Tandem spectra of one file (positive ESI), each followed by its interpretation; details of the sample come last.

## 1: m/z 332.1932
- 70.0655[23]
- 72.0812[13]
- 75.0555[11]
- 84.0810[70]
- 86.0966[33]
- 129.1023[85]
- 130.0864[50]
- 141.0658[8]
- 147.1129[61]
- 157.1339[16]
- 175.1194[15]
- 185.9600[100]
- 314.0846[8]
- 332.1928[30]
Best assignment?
C13H26N5O5+; most likely C13H25N5O5 as [M+H]+. No structure assigned. Elutes at 0.2 min.
Possible structures for C13H25N5O5 [M+H]+ (probability): Gly-Gln-Lys, NCCCCC(NC(=O)C(CCC(N)=O)NC(=O)CN)C(=O)O: 0.15; something else: 0.85
Fragment ions: 70.0655 C4H8N+; 72.0812 C4H10N+; 75.0555 C2H7N2O+; 84.0810 C5H10N+; 86.0966 C5H12N+; 129.1023 C6H13N2O+; 130.0864 C6H12NO2+; 141.0658 C6H9N2O2+; 147.1129 C6H15N2O2+; 157.1339 C8H17N2O+; 175.1194 C6H15N4O2+; 332.1928 precursor

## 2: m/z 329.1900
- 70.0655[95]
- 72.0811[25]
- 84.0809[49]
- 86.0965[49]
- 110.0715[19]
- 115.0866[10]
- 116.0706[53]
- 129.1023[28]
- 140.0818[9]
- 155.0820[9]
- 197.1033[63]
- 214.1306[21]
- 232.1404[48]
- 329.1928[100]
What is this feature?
Fragments with one fitting formula: 155.0820 C7H11N2O2+, 129.1023 C6H13N2O+, 116.0706 C5H10NO2+, 115.0866 C5H11N2O+, 110.0715 C5H8N3+, 86.0965 C5H12N+, 84.0809 C5H10N+, 72.0811 C4H10N+, 70.0655 C4H8N+. Often a marker: 110.0715 (histidine immonium), 84.0809 (lysine or pipecolate immonium), 70.0655 (proline immonium); isomers are possible. No confident formula. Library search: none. Elutes at 0.6 min.

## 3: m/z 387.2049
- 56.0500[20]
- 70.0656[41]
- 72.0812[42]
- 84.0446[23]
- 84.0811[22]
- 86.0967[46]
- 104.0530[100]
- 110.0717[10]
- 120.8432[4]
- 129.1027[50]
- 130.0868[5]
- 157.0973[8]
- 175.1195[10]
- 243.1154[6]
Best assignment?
Fragments with one fitting formula: 157.0973 C7H13N2O2+, 129.1027 C6H13N2O+, 110.0717 C5H8N3+, 86.0967 C5H12N+, 84.0811 C5H10N+, 84.0446 C4H6NO+, 72.0812 C4H10N+, 70.0656 C4H8N+, 56.0500 C3H6N+. Often a marker: 86.0967 (leucine or isoleucine immonium), 84.0811 (lysine or pipecolate immonium), 84.0446 (glutamate or glutamine fragment); isomers are possible. No confident formula. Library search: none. Elutes at 2.1 min.

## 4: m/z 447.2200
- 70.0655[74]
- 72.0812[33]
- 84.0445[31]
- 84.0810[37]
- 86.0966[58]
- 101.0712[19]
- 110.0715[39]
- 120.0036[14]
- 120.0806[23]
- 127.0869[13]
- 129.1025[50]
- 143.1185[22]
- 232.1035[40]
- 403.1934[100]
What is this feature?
Fragments with one fitting formula: 143.1185 C7H15N2O+, 129.1025 C6H13N2O+, 127.0869 C6H11N2O+, 120.0806 C8H10N+, 110.0715 C5H8N3+, 101.0712 C4H9N2O+, 86.0966 C5H12N+, 84.0810 C5H10N+, 84.0445 C4H6NO+, 72.0812 C4H10N+, 70.0655 C4H8N+. Often a marker: 120.0806 (phenylalanine immonium), 110.0715 (histidine immonium), 86.0966 (leucine or isoleucine immonium); isomers are possible. Tentative formulas, best first: C17H31N6O8+ (score 0.26, explains 100%). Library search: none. Elutes at 2.3 min.

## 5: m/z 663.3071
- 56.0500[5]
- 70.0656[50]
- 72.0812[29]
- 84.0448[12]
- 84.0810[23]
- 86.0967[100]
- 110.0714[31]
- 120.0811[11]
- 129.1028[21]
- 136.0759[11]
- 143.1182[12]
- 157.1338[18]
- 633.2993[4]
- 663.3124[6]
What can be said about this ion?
Fragments with one fitting formula: 157.1338 C8H17N2O+, 143.1182 C7H15N2O+, 136.0759 C8H10NO+, 129.1028 C6H13N2O+, 120.0811 C8H10N+, 110.0714 C5H8N3+, 86.0967 C5H12N+, 84.0810 C5H10N+, 84.0448 C4H6NO+, 72.0812 C4H10N+, 70.0656 C4H8N+. Often a marker: 110.0714 (histidine immonium), 86.0967 (leucine or isoleucine immonium), 84.0810 (lysine or pipecolate immonium); isomers are possible. No confident formula. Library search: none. Elutes at 3.1 min.

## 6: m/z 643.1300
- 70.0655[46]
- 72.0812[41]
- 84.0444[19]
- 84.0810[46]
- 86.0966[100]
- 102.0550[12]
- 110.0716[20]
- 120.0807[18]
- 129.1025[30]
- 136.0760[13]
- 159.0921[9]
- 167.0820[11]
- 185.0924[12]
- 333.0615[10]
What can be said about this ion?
Fragments with one fitting formula: 167.0820 C8H11N2O2+, 159.0921 C10H11N2+, 136.0760 C8H10NO+, 129.1025 C6H13N2O+, 120.0807 C8H10N+, 110.0716 C5H8N3+, 102.0550 C4H8NO2+, 86.0966 C5H12N+, 84.0810 C5H10N+, 84.0444 C4H6NO+, 72.0812 C4H10N+, 70.0655 C4H8N+. Often a marker: 120.0807 (phenylalanine immonium), 110.0716 (histidine immonium), 86.0966 (leucine or isoleucine immonium); isomers are possible. No confident formula. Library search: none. Elutes at 3.5 min.

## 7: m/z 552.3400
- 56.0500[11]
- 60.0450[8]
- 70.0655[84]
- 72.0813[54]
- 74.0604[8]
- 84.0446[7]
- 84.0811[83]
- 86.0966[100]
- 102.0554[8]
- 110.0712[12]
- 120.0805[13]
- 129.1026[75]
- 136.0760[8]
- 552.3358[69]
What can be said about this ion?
Fragments with one fitting formula: 136.0760 C8H10NO+, 129.1026 C6H13N2O+, 120.0805 C8H10N+, 110.0712 C5H8N3+, 102.0554 C4H8NO2+, 86.0966 C5H12N+, 84.0811 C5H10N+, 84.0446 C4H6NO+, 74.0604 C3H8NO+, 72.0813 C4H10N+, 70.0655 C4H8N+, 60.0450 C2H6NO+, 56.0500 C3H6N+. Often a marker: 86.0966 (leucine or isoleucine immonium), 84.0811 (lysine or pipecolate immonium), 70.0655 (proline immonium); isomers are possible. Tentative formulas, best first: C27H46N5O7+ (score 0.11, explains 90%). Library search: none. Elutes at 3.8 min.

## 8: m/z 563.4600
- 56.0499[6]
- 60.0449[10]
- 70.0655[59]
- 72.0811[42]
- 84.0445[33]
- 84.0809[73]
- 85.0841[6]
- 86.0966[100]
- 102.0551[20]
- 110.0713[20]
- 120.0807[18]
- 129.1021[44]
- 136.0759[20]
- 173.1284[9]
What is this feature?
Fragments with one fitting formula: 136.0759 C8H10NO+, 120.0807 C8H10N+, 110.0713 C5H8N3+, 102.0551 C4H8NO2+, 86.0966 C5H12N+, 84.0809 C5H10N+, 84.0445 C4H6NO+, 72.0811 C4H10N+, 70.0655 C4H8N+, 60.0449 C2H6NO+, 56.0499 C3H6N+. Often a marker: 136.0759 (tyrosine immonium), 120.0807 (phenylalanine immonium), 110.0713 (histidine immonium); isomers are possible. No confident formula. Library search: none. Elutes at 3.8 min.

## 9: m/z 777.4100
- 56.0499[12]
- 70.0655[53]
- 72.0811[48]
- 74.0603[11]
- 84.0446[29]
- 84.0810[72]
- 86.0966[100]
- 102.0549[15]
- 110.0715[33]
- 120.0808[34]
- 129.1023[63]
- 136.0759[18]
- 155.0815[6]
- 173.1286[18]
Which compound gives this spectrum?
Best ion formula, uncertain: C36H65N4O10S2+. This ion alone may not settle the call. Elutes at 4.1 min.
Fragment ions: 56.0499 C3H6N+; 70.0655 C4H8N+; 72.0811 C4H10N+; 74.0603 C3H8NO+; 84.0446 C4H6NO+; 84.0810 C5H10N+; 86.0966 C5H12N+; 102.0549 C4H8NO2+; 110.0715 C5H8N3+; 120.0808 C8H10N+; 129.1023 C6H13N2O+; 136.0759 C8H10NO+; 155.0815 C7H11N2O2+; 173.1286 C8H17N2O2+

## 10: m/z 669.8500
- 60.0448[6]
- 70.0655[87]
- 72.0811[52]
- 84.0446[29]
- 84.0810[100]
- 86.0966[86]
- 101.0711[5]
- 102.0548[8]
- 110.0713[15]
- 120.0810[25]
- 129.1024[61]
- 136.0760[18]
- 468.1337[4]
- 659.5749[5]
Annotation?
Fragments with one fitting formula: 136.0760 C8H10NO+, 129.1024 C6H13N2O+, 120.0810 C8H10N+, 110.0713 C5H8N3+, 102.0548 C4H8NO2+, 101.0711 C4H9N2O+, 86.0966 C5H12N+, 84.0810 C5H10N+, 84.0446 C4H6NO+, 72.0811 C4H10N+, 70.0655 C4H8N+, 60.0448 C2H6NO+. Often a marker: 136.0760 (tyrosine immonium), 120.0810 (phenylalanine immonium), 86.0966 (leucine or isoleucine immonium); isomers are possible. No confident formula. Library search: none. Elutes at 4.1 min.

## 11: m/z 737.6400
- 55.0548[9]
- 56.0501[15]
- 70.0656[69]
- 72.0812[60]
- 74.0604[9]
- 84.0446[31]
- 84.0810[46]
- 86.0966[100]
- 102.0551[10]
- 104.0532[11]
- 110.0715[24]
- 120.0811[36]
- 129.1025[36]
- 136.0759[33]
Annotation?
Tentative formulas, best first: C44H85N2O6+ (score 0.56, explains 91%). If C44H85N2O6+: fragment formulas: 136.0759 C8H10NO+, 129.1025 C6H13N2O+, 120.0811 C8H10N+, 102.0551 C4H8NO2+, 86.0966 C5H12N+, 84.0810 C5H10N+, 84.0446 C4H6NO+, 74.0604 C3H8NO+, 72.0812 C4H10N+, 70.0656 C4H8N+, 56.0501 C3H6N+, 55.0548 C4H7+. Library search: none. Elutes at 4.8 min.

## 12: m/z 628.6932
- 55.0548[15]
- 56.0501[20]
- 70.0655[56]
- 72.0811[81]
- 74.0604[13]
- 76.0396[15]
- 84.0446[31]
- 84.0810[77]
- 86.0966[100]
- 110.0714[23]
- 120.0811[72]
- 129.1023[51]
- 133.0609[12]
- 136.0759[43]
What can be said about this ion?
Fragments with one fitting formula: 136.0759 C8H10NO+, 129.1023 C6H13N2O+, 120.0811 C8H10N+, 110.0714 C5H8N3+, 86.0966 C5H12N+, 84.0810 C5H10N+, 84.0446 C4H6NO+, 76.0396 C2H6NO2+, 74.0604 C3H8NO+, 72.0811 C4H10N+, 70.0655 C4H8N+, 56.0501 C3H6N+, 55.0548 C4H7+. Often a marker: 136.0759 (tyrosine immonium), 120.0811 (phenylalanine immonium), 110.0714 (histidine immonium); isomers are possible. No confident formula. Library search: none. Elutes at 4.8 min.

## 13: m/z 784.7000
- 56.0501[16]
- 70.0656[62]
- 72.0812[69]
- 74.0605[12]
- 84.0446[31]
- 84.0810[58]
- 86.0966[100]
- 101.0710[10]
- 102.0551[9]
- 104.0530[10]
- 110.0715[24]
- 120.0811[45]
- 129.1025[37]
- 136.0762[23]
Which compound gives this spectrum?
Fragments with one fitting formula: 136.0762 C8H10NO+, 129.1025 C6H13N2O+, 120.0811 C8H10N+, 110.0715 C5H8N3+, 102.0551 C4H8NO2+, 101.0710 C4H9N2O+, 86.0966 C5H12N+, 84.0810 C5H10N+, 84.0446 C4H6NO+, 74.0605 C3H8NO+, 72.0812 C4H10N+, 70.0656 C4H8N+, 56.0501 C3H6N+. Often a marker: 136.0762 (tyrosine immonium), 120.0811 (phenylalanine immonium), 110.0715 (histidine immonium); isomers are possible. No confident formula. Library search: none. Elutes at 5.1 min.

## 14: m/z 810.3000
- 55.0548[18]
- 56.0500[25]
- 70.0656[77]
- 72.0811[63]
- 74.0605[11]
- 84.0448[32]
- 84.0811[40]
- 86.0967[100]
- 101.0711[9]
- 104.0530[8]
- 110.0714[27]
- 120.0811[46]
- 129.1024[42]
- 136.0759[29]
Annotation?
Fragments with one fitting formula: 136.0759 C8H10NO+, 129.1024 C6H13N2O+, 120.0811 C8H10N+, 110.0714 C5H8N3+, 101.0711 C4H9N2O+, 86.0967 C5H12N+, 84.0811 C5H10N+, 84.0448 C4H6NO+, 74.0605 C3H8NO+, 72.0811 C4H10N+, 70.0656 C4H8N+, 56.0500 C3H6N+, 55.0548 C4H7+. Often a marker: 136.0759 (tyrosine immonium), 120.0811 (phenylalanine immonium), 110.0714 (histidine immonium); isomers are possible. No confident formula. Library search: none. Elutes at 5.6 min.

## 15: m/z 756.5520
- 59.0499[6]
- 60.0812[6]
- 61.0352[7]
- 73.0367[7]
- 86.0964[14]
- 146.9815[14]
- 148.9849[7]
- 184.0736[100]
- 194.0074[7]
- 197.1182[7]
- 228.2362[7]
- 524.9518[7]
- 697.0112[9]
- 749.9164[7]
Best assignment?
[M+H]+ of PC 34:3, C42H78NO8P. This scan alone may not settle the call. Elutes at 8.2 min.
Fragment ions: 59.0499 C3H7O+; 60.0812 C3H10N+; 86.0964 C5H12N+; 184.0736 C5H15NO4P+; 197.1182 C11H17O3+

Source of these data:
Species: Mus musculus
MS platform: Q Exactive
Preparation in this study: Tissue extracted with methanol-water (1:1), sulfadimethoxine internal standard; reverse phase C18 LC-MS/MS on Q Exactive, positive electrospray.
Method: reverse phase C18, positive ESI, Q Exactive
Material: colon
Extract: methanol-water (1:1)
Dataset: ABX 3D Mouse Plates 1-16
Accession: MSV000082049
